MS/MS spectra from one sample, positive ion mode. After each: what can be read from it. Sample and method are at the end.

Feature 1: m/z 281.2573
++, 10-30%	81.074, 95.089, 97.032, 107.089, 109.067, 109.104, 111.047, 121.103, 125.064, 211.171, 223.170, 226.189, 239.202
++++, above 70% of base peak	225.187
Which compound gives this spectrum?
No annotation. RT 430 s.

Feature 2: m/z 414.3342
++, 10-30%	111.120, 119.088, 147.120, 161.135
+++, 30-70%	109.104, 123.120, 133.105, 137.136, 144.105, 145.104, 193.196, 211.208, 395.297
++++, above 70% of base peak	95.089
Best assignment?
Unassigned. RT 364 s.

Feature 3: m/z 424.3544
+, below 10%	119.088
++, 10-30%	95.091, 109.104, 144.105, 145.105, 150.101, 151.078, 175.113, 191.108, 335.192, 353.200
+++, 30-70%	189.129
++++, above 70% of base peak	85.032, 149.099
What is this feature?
Not annotated. RT 402 s.

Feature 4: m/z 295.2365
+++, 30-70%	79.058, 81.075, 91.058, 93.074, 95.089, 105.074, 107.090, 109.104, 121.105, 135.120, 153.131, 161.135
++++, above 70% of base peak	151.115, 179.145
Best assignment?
Not annotated. RT 411 s.

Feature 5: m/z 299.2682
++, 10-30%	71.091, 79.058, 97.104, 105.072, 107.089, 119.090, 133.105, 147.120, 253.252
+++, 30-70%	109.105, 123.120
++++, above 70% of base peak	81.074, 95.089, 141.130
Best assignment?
Unassigned. RT 448 s.

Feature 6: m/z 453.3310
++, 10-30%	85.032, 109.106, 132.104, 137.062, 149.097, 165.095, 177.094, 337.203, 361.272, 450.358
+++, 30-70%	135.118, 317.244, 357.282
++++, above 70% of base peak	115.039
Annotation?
Small ions: 135.118 C10H15+, 132.104 C6H14NO2+. RT 417 s.

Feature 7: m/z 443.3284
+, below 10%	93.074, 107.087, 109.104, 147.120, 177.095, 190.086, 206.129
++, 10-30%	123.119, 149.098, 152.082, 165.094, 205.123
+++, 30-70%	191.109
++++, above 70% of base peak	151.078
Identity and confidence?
Small ions: 123.119 C9H15+, 107.087 C8H11+. RT 475 s.

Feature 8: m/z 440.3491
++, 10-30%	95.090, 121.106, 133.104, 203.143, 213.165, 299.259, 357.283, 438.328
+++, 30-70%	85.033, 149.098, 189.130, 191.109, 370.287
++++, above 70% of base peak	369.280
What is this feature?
Tentative formulas, best first: C24H46N3O4+ 0.11. RT 368 s.

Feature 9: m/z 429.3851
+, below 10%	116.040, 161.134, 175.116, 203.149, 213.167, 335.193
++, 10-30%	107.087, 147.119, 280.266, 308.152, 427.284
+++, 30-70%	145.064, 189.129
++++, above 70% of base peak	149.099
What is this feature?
Small ions: 161.134 C12H17+, 147.119 C11H15+, 107.087 C8H11+. RT 400 s.

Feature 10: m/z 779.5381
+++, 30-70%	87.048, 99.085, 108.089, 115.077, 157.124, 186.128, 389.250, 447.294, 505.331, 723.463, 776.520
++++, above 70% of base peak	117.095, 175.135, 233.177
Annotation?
Small ions: 157.124 C9H17O2+, 115.077 C6H11O2+. RT 538 s.

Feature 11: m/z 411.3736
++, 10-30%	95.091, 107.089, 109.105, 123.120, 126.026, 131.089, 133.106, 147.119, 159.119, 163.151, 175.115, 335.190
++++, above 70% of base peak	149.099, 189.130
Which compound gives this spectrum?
Small ions: 163.151 C12H19+, 159.119 C12H15+. RT 400 s.

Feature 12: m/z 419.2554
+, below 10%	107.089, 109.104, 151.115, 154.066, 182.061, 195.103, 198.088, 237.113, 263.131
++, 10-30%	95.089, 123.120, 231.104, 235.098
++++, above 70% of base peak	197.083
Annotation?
Tentative formulas, best first: C23H35N2O5+ 0.16. RT 420 s.

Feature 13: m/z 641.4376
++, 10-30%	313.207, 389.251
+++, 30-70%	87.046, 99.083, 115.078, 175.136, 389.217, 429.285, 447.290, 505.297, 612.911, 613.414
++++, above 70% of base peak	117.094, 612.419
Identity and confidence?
Small ions: 87.046 C4H7O2+. RT 497 s.

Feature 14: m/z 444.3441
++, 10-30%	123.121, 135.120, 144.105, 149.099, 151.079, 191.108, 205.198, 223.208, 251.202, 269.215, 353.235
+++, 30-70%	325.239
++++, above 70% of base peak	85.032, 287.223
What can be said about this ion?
Unknown. RT 358 s.

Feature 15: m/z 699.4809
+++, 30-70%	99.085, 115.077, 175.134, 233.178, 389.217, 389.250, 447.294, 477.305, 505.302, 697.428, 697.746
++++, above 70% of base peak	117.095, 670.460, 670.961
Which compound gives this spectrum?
Small ions: 115.077 C6H11O2+. RT 520 s.

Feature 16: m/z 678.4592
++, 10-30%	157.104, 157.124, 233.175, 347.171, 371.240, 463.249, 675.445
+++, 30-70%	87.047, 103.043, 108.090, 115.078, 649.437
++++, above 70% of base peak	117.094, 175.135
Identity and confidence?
Small ions: 157.124 C9H17O2+. RT 477 s.

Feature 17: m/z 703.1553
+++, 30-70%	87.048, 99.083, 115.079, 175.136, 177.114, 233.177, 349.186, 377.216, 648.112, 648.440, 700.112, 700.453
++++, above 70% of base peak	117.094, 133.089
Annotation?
Reads as siloxane background ion. This scan alone may not settle the call. Confidence 0.88. RT 569 s.

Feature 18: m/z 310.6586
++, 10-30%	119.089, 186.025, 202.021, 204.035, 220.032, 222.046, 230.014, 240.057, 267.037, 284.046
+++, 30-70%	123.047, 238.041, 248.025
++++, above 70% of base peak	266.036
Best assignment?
Unknown. RT 379 s.

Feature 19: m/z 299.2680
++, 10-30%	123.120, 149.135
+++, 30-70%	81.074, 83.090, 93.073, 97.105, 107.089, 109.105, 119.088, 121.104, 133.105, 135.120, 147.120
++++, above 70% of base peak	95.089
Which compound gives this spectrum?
Unassigned. RT 409 s.

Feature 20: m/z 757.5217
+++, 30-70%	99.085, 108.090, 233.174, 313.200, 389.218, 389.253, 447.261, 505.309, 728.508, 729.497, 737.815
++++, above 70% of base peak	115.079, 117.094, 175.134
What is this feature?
No annotation. RT 541 s.

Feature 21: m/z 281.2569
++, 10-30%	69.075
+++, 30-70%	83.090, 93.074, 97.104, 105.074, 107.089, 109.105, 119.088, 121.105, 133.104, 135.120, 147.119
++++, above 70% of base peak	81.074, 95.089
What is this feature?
No confident match or formula. RT 409 s.

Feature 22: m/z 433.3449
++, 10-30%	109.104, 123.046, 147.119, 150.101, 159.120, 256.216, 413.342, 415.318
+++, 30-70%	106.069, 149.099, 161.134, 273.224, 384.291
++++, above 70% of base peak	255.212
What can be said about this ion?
Neutral losses: HF to 413.342. Small ions: 161.134 C12H17+, 147.119 C11H15+. Tentative formulas, best first: C26H45N2O3+ 0.43. RT 433 s.

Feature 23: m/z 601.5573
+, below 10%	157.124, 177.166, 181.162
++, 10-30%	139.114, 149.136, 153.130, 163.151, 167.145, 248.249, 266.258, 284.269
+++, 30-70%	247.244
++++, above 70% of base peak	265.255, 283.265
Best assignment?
Tentative formulas, best first: C40H73O3+ 0.62. Top candidate: [M+H]+ of C40H72O3. If C40H73O3+: main product ions: 283.265 C18H35O2+, 265.255 C18H33O+, 247.244 C18H31+, 177.166 C13H21+, 167.145 C11H19O+, 157.124 C9H17O2+. RT 439 s.

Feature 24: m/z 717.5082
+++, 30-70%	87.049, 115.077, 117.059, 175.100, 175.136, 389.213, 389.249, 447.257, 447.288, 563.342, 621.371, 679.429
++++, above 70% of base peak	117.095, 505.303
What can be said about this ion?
Small ions: 115.077 C6H11O2+. RT 533 s.

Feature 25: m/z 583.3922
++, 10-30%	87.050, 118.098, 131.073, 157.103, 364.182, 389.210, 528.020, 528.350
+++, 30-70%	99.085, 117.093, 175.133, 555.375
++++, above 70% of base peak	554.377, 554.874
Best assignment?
Small ions: 157.103 C12H13+, 117.093 C6H13O2+. RT 473 s.

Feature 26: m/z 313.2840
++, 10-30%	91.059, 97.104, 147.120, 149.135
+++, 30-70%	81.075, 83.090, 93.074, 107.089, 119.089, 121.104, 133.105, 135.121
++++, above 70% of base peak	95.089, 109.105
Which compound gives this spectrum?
Best ion formula, uncertain: C18H37N2O2+. This scan alone may not settle the call. Some main peaks are unassigned, so the spectrum may be mixed. RT 464 s.

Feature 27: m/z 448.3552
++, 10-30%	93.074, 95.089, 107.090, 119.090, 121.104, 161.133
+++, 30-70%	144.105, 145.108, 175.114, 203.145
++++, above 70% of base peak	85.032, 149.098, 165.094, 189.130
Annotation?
Small ions: 145.108 C5H13N4O+. RT 402 s.

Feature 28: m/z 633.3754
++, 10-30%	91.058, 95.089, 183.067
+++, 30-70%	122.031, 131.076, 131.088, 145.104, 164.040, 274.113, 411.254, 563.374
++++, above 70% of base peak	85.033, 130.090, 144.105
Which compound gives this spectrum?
Unknown. RT 363 s.

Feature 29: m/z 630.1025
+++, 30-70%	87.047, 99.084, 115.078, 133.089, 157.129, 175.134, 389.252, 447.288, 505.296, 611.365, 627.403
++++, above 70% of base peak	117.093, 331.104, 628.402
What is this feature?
Reads as siloxane background ion. This scan alone may not settle the call. Confidence 0.93. RT 540 s.

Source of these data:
Source: Mus musculus
Acquired on: impact
Study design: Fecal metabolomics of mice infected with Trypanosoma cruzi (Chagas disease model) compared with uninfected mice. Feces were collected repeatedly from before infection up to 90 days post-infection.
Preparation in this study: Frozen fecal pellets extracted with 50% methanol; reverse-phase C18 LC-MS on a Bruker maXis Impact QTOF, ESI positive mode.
Material: feces
Latitude and longitude as deposited: 32.84 N, 117.26 W
Treatment: Trypanosoma cruzi infection (CL+Luc)
Method: LC-MS C18 positive ESI, maXis Impact
Health: Chagas disease (infected)
Infection phase: post
Time: day 49 post-infection
Extract: 50% methanol
